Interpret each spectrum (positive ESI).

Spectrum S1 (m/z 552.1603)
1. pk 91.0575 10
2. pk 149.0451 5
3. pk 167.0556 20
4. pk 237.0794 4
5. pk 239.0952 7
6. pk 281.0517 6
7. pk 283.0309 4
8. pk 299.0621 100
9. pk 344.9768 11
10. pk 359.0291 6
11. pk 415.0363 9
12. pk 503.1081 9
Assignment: Likely siloxane background ion. Estimated probability 0.95. Retention time: 11.2 min.

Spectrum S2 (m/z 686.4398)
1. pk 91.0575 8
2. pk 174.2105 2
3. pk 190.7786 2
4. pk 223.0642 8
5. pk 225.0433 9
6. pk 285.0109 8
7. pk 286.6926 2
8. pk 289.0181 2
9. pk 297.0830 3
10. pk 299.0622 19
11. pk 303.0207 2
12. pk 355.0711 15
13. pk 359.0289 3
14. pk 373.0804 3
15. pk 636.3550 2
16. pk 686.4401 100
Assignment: Likely siloxane background ion. Estimated probability 0.95. Retention time: 11.7 min.

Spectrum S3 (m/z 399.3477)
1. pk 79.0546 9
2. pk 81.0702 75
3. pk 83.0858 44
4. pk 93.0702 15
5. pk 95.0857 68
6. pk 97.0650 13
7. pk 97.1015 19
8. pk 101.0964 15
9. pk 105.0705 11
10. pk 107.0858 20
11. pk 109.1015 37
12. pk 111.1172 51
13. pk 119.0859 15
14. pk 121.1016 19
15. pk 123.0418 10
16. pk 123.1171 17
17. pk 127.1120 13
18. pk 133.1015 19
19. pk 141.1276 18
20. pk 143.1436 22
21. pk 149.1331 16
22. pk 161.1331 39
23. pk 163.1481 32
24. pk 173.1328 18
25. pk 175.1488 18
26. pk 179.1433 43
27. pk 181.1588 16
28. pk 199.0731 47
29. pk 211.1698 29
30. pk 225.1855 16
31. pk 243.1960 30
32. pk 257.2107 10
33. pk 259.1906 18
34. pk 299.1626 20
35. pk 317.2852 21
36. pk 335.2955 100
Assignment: Tentative composition C24H47O4+. Another ion of the same compound would help confirm this. Estimated probability 0.80. Retention time: 11.7 min.
Peaks:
- 79.0546: C6H7+
- 81.0702: C6H9+
- 83.0858: C6H11+
- 93.0702: C7H9+
- 95.0857: C7H11+
- 97.0650: C6H9O+
- 97.1015: C7H13+
- 101.0964: C6H13O+
- 105.0705: C8H9+
- 107.0858: C8H11+
- 109.1015: C8H13+
- 111.1172: C8H15+
- 119.0859: C9H11+
- 121.1016: C9H13+
- 123.1171: C9H15+
- 127.1120: C8H15O+
- 133.1015: C10H13+
- 141.1276: C9H17O+
- 143.1436: C9H19O+
- 149.1331: C11H17+
- 161.1331: C12H17+
- 163.1481: C12H19+
- 173.1328: C13H17+
- 175.1488: C13H19+
- 179.1433: C12H19O+
- 181.1588: C12H21O+
- 211.1698: C13H23O2+ (loss of C11H24O2)
- 225.1855: C14H25O2+ (loss of C10H22O2)
- 243.1960: C14H27O3+ (loss of C10H20O)
- 257.2107: C15H29O3+ (loss of C9H18O)
- 259.1906: C14H27O4+ (loss of C10H20)
- 317.2852: C22H37O+ (loss of C2H10O3)
- 335.2955: C22H39O2+ (loss of C2H8O2)

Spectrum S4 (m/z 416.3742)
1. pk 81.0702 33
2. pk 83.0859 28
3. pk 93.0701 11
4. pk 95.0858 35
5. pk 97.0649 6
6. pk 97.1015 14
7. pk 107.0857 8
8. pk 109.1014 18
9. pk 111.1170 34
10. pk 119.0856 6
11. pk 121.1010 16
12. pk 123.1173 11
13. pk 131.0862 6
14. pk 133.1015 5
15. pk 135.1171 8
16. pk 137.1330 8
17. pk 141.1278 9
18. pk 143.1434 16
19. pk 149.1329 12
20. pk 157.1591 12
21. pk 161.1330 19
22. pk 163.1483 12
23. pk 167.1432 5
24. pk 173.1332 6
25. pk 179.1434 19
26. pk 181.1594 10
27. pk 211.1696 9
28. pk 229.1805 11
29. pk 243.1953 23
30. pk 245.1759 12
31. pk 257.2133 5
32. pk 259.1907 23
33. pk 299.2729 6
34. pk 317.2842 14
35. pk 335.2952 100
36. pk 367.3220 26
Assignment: Tentative composition C24H50NO4+. Estimated probability 0.85. Retention time: 11.7 min.
Peaks:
- 81.0702: C6H9+
- 83.0859: C6H11+
- 93.0701: C7H9+
- 95.0858: C7H11+
- 97.0649: C6H9O+
- 97.1015: C7H13+
- 107.0857: C8H11+
- 109.1014: C8H13+
- 111.1170: C8H15+
- 119.0856: C9H11+
- 121.1010: C9H13+
- 123.1173: C9H15+
- 131.0862: C10H11+
- 133.1015: C10H13+
- 135.1171: C10H15+
- 137.1330: C10H17+
- 141.1278: C9H17O+
- 143.1434: C9H19O+
- 149.1329: C11H17+
- 157.1591: C10H21O+
- 161.1330: C12H17+
- 163.1483: C12H19+
- 167.1432: C11H19O+
- 173.1332: C13H17+
- 179.1434: C12H19O+
- 181.1594: C12H21O+
- 211.1696: C13H23O2+
- 229.1805: C13H25O3+ (loss of C11H25NO)
- 243.1953: C14H27O3+ (loss of C10H23NO)
- 245.1759: C13H25O4+ (loss of C11H25N)
- 259.1907: C14H27O4+ (loss of C10H23N)
- 299.2729: C22H35+ (loss of C2H15NO4)
- 317.2842: C22H37O+ (loss of C2H13NO3)
- 335.2952: C22H39O2+ (loss of C2H11NO2)
- 367.3220: C23H43O3+ (loss of CH7NO)
Candidates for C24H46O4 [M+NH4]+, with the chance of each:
- Dilauroyl peroxide, CCCCCCCCCCCC(=O)OOC(=O)CCCCCCCCCCC (0.17)
- something else (0.83)

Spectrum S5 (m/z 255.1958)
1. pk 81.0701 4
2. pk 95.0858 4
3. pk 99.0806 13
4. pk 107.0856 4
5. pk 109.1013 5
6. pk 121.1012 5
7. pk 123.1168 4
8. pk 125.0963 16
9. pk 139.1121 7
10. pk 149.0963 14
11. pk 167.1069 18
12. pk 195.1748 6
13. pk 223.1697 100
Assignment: C15H27O3+; most likely C15H26O3 as [M+H]+. No structure assigned. Estimated probability 0.88. Retention time: 10.7 min.
Peaks:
- 95.0858: C7H11+ (loss of C8H16O3)
- 99.0806: C6H11O+ (loss of C9H16O2)
- 107.0856: C8H11+ (loss of C7H16O3)
- 109.1013: C8H13+ (loss of C7H14O3)
- 121.1012: C9H13+ (loss of C6H14O3)
- 123.1168: C9H15+ (loss of C6H12O3)
- 125.0963: C8H13O+ (loss of C7H14O2)
- 139.1121: C9H15O+ (loss of C6H12O2)
- 167.1069: C10H15O2+ (loss of C5H12O)
- 195.1748: C13H23O+ (loss of C2H4O2)
- 223.1697: C14H23O2+ (loss of CH4O)

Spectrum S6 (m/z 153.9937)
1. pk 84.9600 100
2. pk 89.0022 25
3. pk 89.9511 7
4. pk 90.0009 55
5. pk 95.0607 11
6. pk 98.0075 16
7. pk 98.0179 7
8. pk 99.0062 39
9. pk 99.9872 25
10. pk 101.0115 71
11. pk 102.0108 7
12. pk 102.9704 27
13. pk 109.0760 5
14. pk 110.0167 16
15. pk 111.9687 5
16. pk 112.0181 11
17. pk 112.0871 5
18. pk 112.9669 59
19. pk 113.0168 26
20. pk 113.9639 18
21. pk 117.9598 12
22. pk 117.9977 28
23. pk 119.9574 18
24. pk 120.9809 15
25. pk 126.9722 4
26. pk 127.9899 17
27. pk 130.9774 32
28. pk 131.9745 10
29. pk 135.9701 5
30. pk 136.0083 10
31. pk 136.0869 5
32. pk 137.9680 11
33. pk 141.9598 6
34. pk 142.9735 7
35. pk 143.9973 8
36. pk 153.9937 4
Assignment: Formula: undetermined. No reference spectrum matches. Retention time: 13.1 min.

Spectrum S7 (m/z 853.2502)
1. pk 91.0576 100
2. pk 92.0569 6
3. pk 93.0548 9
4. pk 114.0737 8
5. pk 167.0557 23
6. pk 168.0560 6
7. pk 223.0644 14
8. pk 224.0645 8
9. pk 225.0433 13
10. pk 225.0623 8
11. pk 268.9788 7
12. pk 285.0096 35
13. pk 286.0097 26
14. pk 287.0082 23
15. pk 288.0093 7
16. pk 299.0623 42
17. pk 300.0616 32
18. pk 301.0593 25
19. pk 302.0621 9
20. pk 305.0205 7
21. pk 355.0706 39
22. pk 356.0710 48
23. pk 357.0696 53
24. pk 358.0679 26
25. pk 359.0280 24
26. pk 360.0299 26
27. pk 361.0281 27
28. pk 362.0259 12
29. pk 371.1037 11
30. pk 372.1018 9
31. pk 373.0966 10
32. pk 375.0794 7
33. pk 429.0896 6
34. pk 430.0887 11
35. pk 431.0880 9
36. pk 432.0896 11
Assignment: By mass alone: 168.0560 C10H6N3+, 93.0548 C3H9O3+. Formula: undetermined. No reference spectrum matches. Retention time: 12.0 min.

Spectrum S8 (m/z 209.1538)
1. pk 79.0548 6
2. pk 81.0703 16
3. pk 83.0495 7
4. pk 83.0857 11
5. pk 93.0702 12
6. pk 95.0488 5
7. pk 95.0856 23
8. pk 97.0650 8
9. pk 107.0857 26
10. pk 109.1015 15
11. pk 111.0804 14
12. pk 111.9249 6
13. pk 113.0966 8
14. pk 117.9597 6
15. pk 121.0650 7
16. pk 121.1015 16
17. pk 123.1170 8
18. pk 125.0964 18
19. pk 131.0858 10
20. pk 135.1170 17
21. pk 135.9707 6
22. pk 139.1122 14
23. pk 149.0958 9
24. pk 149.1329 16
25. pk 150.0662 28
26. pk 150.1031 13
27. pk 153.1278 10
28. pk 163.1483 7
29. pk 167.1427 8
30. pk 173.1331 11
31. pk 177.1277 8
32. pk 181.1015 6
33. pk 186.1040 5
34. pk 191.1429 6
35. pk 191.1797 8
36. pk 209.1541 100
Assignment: The ion is C13H21O2+. Possibly formed in the source. Estimated probability 1.00. Retention time: 10.7 min.
Peaks:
- 79.0548: C6H7+ (loss of C7H14O2)
- 81.0703: C6H9+ (loss of C7H12O2)
- 83.0495: C5H7O+ (loss of C8H14O)
- 83.0857: C6H11+ (loss of C7H10O2)
- 93.0702: C7H9+ (loss of C6H12O2)
- 95.0488: C6H7O+ (loss of C7H14O)
- 95.0856: C7H11+ (loss of C6H10O2)
- 97.0650: C6H9O+ (loss of C7H12O)
- 107.0857: C8H11+ (loss of C5H10O2)
- 109.1015: C8H13+ (loss of C5H8O2)
- 111.0804: C7H11O+ (loss of C6H10O)
- 113.0966: C7H13O+ (loss of C6H8O)
- 121.0650: C8H9O+ (loss of C5H12O)
- 121.1015: C9H13+ (loss of C4H8O2)
- 123.1170: C9H15+ (loss of C4H6O2)
- 125.0964: C8H13O+ (loss of C5H8O)
- 131.0858: C10H11+ (loss of C3H10O2)
- 135.1170: C10H15+ (loss of C3H6O2)
- 139.1122: C9H15O+ (loss of C4H6O)
- 149.0958: C10H13O+ (loss of C3H8O)
- 149.1329: C11H17+ (loss of C2H4O2)
- 153.1278: C10H17O+ (loss of C3H4O)
- 163.1483: C12H19+ (loss of CH2O2)
- 167.1427: C11H19O+ (loss of C2H2O)
- 173.1331: C13H17+ (loss of 2 H2O)
- 177.1277: C12H17O+ (loss of CH4O)
- 191.1429: C13H19O+ (loss of H2O)
- 209.1541: precursor

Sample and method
Source given for the study: environmental samples
Instrument: Q Exactive
Study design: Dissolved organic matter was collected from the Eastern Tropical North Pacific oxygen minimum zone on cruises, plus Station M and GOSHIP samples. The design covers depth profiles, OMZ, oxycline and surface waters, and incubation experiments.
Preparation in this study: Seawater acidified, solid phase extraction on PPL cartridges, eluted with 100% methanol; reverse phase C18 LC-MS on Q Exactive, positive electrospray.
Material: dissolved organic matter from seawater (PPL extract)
Extract: solid phase extraction (PPL), methanol
Setting: Station M
Method: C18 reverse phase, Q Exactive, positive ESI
Project: Lab ETNP 2017 and 2018
Accession: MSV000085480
